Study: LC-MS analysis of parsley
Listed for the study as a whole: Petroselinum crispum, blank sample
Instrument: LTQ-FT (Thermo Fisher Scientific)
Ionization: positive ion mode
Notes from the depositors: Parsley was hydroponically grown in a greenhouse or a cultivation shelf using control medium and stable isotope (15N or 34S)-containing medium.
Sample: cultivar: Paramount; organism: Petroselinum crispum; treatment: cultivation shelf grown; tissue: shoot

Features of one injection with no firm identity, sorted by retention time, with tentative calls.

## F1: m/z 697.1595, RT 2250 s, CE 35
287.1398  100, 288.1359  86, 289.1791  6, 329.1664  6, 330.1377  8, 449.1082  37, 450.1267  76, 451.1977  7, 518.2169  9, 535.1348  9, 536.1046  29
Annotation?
Composition C30H33O19+; not identified further. This scan alone may not settle the call.

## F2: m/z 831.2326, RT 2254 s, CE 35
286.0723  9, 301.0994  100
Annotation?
Tentative composition C39H43O20+. This scan alone may not settle the call.

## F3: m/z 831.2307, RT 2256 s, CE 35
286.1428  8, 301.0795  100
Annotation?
Tentative composition C39H43O20+. This scan alone may not settle the call.

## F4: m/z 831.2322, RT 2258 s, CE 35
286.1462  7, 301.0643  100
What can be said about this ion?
Ion C39H43O20+, likely [M]+ of C39H43O20; structure open. Estimated probability 0.72.
Structure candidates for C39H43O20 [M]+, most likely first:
  Alatanin 2, COc1cc(-c2[o+]c3cc(O)cc(O)c3cc2OC2OC(COC3OC(CO)C(O)C(O)C3O)C(OC(=O)C=Cc3cc(OC)c(O)c(OC)c3)C(O)C2O)ccc1O 0.26
  none of these 0.74

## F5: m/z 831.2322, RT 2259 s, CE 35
286.1021  10, 301.1073  100 (C17H17O5+), 302.1632  14
What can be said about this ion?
Tentative composition C39H43O20+. This scan alone may not settle the call. Estimated probability 0.70.
Structure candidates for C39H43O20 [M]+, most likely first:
  Alatanin 2, COc1cc(-c2[o+]c3cc(O)cc(O)c3cc2OC2OC(COC3OC(CO)C(O)C(O)C3O)C(OC(=O)C=Cc3cc(OC)c(O)c(OC)c3)C(O)C2O)ccc1O 0.17
  none of these 0.83

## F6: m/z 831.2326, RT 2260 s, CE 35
286.0337  9, 301.1077  100 (C17H17O5+), 302.1927  12
What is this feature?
Tentative composition C39H43O20+. This scan alone may not settle the call. Estimated probability 0.70.
Structure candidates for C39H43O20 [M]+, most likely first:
  Alatanin 2, COc1cc(-c2[o+]c3cc(O)cc(O)c3cc2OC2OC(COC3OC(CO)C(O)C(O)C3O)C(OC(=O)C=Cc3cc(OC)c(O)c(OC)c3)C(O)C2O)ccc1O 0.17
  none of these 0.83

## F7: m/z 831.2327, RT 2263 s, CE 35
286.1104  10, 287.2032  6, 301.1497  100 (C11H25O9+), 302.1067  66, 303.1898  6
Best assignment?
Tentative composition C39H43O20+. This scan alone may not settle the call. Estimated probability 0.70.
Structure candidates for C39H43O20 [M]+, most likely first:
  Alatanin 2, COc1cc(-c2[o+]c3cc(O)cc(O)c3cc2OC2OC(COC3OC(CO)C(O)C(O)C3O)C(OC(=O)C=Cc3cc(OC)c(O)c(OC)c3)C(O)C2O)ccc1O 0.17
  none of these 0.83

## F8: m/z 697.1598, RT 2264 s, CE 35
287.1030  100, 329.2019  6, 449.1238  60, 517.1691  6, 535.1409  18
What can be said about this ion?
Tentative composition C30H33O19+. This scan alone may not settle the call. Much of the strong signal is not assigned to this ion.

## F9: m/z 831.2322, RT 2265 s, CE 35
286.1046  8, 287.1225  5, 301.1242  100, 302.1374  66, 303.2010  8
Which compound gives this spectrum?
Tentative composition C39H43O20+. This scan alone may not settle the call.

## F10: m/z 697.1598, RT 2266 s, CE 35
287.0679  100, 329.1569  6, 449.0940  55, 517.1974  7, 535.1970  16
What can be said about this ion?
Tentative composition C30H33O19+. This scan alone may not settle the call.

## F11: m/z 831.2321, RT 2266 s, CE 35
286.0990  9, 287.0753  6 (C12H15O8+), 301.1235  100 (C21H17O2+), 302.1408  68, 303.2227  8
What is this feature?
Tentative composition C39H43O20+. This scan alone may not settle the call. Estimated probability 0.70.
Structure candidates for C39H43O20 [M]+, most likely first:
  Alatanin 2, COc1cc(-c2[o+]c3cc(O)cc(O)c3cc2OC2OC(COC3OC(CO)C(O)C(O)C3O)C(OC(=O)C=Cc3cc(OC)c(O)c(OC)c3)C(O)C2O)ccc1O 0.17
  none of these 0.83

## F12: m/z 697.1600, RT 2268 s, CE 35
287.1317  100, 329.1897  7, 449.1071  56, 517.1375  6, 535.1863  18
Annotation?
Tentative composition C30H33O19+. This scan alone may not settle the call.

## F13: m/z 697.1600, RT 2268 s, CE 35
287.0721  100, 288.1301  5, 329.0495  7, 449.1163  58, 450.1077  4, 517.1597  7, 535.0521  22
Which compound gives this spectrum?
Tentative composition C30H33O19+. This scan alone may not settle the call.

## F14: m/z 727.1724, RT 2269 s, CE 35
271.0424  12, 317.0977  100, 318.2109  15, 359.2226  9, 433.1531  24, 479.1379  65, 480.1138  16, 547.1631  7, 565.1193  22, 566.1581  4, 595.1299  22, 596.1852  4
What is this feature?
Precursor loses C5H8O4 to 595.1299, C6H10O5 to 565.1193.

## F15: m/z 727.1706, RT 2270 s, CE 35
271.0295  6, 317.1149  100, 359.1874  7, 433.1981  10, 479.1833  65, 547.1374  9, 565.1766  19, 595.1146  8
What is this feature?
Formula candidates: C25H36N4O19P+ (score 0.30, explains 97%).

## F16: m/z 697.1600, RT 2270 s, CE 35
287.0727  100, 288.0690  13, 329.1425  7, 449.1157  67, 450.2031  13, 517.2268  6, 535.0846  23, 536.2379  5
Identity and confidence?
Tentative composition C30H33O19+. This scan alone may not settle the call.
